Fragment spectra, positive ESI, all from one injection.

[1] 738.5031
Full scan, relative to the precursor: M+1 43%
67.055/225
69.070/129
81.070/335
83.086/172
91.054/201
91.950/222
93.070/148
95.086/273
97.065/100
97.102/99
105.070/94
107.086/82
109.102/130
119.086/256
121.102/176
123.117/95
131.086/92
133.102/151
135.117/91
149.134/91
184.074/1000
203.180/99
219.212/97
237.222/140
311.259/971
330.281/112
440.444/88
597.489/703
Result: Ion formula C41H73NO8P+; adduct and structure open. Likely class: Glycerophospholipids. This scan alone may not settle the call. Estimated probability 0.94. tR 7.8 min. Collision energy 27.5.
Fragment ions: 67.055 C5H7+; 69.070 C5H9+; 81.070 C6H9+; 83.086 C6H11+; 91.054 C7H7+; 93.070 C7H9+; 95.086 C7H11+; 97.065 C6H9O+; 97.102 C7H13+; 105.070 C8H9+; 107.086 C8H11+; 109.102 C8H13+; 119.086 C9H11+; 121.102 C9H13+; 123.117 C9H15+; 131.086 C10H11+; 133.102 C10H13+; 135.117 C10H15+; 149.134 C11H17+; 184.074 C5H15NO4P+; 203.180 C15H23+; 219.212 C16H27+; 237.222 C16H29O+; 311.259 C19H35O3+; 330.281 C22H36NO+; 440.444 C28H58NO2+; 597.489 C39H65O4+

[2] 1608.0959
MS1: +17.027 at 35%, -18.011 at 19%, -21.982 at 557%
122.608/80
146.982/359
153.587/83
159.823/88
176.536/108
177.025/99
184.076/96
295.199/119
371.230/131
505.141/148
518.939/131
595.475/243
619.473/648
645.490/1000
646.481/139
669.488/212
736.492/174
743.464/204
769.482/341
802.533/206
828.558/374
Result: Best ion formula, uncertain: C92H157N2O16P2+. Another ion of the same compound would help confirm this. Much of the strong signal is not assigned to this ion. tR 7.8 min. Collision energy 27.5.

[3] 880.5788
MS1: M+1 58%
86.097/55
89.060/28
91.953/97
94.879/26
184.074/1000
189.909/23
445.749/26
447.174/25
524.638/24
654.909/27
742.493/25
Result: Best ion formula, uncertain: C52H83NO8P+. Likely class: Glycerophospholipids. Estimated probability 0.88. tR 7.8 min. Collision energy 27.5.
Fragment ions: 86.097 C5H12N+; 184.074 C5H15NO4P+

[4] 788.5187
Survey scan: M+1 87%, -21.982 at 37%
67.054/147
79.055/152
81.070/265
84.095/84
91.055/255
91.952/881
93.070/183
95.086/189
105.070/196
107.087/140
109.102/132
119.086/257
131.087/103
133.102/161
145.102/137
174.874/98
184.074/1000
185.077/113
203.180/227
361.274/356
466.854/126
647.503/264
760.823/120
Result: Best ion formula, uncertain: C45H75NO8P+. Likely class: Glycerophospholipids. Estimated probability 0.81. tR 7.8 min. Collision energy 27.5.
Fragment ions: 67.054 C5H7+; 79.055 C6H7+; 81.070 C6H9+; 91.055 C7H7+; 93.070 C7H9+; 95.086 C7H11+; 105.070 C8H9+; 107.087 C8H11+; 109.102 C8H13+; 119.086 C9H11+; 131.087 C10H11+; 133.102 C10H13+; 145.102 C11H13+; 184.074 C5H15NO4P+; 203.180 C15H23+; 361.274 C23H37O3+

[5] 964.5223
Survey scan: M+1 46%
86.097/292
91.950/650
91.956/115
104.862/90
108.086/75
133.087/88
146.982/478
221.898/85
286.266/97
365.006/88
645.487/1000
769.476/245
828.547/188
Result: Small ions: 133.087 C6H13O3+, 86.097 C5H12N+. tR 7.8 min. Collision energy 27.5.

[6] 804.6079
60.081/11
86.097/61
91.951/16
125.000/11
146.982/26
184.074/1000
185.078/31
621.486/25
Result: Ion C44H87NO9P+, likely [M+H]+ of C44H86NO9P; structure open. Estimated probability 0.74. The spectrum may be mixed. tR 7.8 min. Collision energy 27.5.
Fragment ions: 86.097 C5H12N+; 184.074 C5H15NO4P+

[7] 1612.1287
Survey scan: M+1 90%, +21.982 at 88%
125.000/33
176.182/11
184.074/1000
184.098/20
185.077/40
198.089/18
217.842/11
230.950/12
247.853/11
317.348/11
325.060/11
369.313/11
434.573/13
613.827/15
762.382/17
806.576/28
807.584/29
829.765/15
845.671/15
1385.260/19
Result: Likely the lipid PC 38:6 (C46H80NO8P, [2M+H]+). Another ion of the same compound would help confirm this. Estimated probability 0.79. tR 7.9 min. Collision energy 27.5.
Fragment ions: 184.074 C5H15NO4P+

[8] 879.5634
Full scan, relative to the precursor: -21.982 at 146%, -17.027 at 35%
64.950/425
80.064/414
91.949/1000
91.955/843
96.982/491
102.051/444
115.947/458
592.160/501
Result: Best ion formula, uncertain: C50H82NNaO8P+. The selected precursor is its M+1 isotope peak. tR 7.9 min. Collision energy 27.5.

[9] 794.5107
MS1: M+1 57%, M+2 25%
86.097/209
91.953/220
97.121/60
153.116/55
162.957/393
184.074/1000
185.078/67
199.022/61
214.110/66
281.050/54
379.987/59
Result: Likely the lipid PC 34:3 (C42H78NO8P, [M+K]+). Another ion of the same compound would help confirm this. Estimated probability 0.88. tR 7.9 min. Collision energy 27.5.
Fragment ions: 86.097 C5H12N+; 162.957 C2H5KO4P+

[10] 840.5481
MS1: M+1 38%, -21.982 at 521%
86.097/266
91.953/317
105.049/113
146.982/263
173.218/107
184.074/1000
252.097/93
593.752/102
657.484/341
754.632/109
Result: Best ion formula, uncertain: C47H80NNaO8P+. Likely class: Glycerophospholipids. Estimated probability 0.77. tR 7.9 min. Collision energy 27.5.
Fragment ions: 86.097 C5H12N+; 146.982 C2H5NaO4P+; 252.097 C7H20NNaO5P+

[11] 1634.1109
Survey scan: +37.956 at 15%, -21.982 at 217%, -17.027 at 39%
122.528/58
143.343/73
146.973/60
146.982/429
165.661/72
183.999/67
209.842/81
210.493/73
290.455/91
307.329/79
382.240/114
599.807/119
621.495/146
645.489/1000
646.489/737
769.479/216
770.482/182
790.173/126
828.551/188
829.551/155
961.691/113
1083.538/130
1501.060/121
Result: Best ion formula, uncertain: C92H160N2NaO16P2+. Another ion of the same compound would help confirm this. Much of the strong signal is not assigned to this ion. tR 7.9 min. Collision energy 27.5.

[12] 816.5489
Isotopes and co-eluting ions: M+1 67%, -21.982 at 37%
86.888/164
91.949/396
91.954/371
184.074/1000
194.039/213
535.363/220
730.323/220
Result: Best ion formula, uncertain: C47H79NO8P+. This scan alone may not settle the call. Much of the strong signal is not assigned to this ion. tR 7.9 min. Collision energy 27.5.

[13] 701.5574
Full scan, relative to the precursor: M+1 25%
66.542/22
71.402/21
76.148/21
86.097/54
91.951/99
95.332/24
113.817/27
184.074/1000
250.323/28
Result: Likely the lipid SM 34:2;O2 (C39H77N2O6P, [M+H]+). Estimated probability 0.83. tR 7.9 min. Collision energy 27.5.
Fragment ions: 86.097 C5H12N+; 184.074 C5H15NO4P+

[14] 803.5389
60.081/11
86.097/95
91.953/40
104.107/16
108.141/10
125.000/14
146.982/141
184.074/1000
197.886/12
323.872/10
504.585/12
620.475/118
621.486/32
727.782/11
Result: Ion formula C44H78NNaO8P+; adduct and structure open. Likely class: Glycerophospholipids. The selected precursor is its M+1 isotope peak. Estimated probability 0.96. The spectrum may be mixed. tR 7.9 min. Collision energy 27.5.

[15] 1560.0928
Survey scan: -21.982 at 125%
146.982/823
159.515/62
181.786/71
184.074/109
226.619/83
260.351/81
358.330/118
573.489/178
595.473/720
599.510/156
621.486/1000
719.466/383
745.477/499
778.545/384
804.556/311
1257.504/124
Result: Best ion formula, uncertain: C88H157N2O16P2+. Another ion of the same compound would help confirm this. Much of the strong signal is not assigned to this ion. tR 7.9 min. Collision energy 27.5.

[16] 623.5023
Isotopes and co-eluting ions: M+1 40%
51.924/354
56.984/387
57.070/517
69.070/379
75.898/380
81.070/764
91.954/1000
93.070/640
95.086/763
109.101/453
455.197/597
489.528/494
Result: Ion formula C41H67O4+; adduct and structure open. This scan alone may not settle the call. Estimated probability 0.97. tR 7.9 min. Collision energy 27.5.
Fragment ions: 57.070 C4H9+; 69.070 C5H9+; 81.070 C6H9+; 93.070 C7H9+; 95.086 C7H11+; 109.101 C8H13+

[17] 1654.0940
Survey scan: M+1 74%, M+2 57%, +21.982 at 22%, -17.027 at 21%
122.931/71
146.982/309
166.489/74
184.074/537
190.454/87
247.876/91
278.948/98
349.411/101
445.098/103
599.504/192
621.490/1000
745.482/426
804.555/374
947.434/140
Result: Best ion formula, uncertain: C94H156N2NaO16P2+. Another ion of the same compound would help confirm this. Much of the strong signal is not assigned to this ion. tR 8.0 min. Collision energy 27.5.

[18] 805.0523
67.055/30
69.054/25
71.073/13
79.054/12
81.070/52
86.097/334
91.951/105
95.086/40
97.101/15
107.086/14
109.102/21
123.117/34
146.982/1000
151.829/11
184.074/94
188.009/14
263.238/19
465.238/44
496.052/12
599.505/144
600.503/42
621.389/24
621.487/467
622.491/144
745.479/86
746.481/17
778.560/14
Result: Small ions: 86.097 C5H12N+, 81.070 C6H9+. The spectrum may be mixed. tR 8.0 min. Collision energy 27.5.

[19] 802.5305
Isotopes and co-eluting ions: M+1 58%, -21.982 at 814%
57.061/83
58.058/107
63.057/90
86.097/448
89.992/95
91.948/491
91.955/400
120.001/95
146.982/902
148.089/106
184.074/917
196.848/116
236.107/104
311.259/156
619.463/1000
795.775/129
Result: Ion formula C44H78NNaO8P+; adduct and structure open. Likely class: Glycerophospholipids. This scan alone may not settle the call. Estimated probability 0.94. tR 8.0 min. Collision energy 27.5.
Fragment ions: 86.097 C5H12N+; 146.982 C2H5NaO4P+

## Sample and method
Organism or sample type: Mus musculus
Acquired on: Thermo Q Exactive Orbitrap
This injection: treatment: dimethyl fumarate; medium: high-fat diet; material: blood plasma; diet: HFD
Title: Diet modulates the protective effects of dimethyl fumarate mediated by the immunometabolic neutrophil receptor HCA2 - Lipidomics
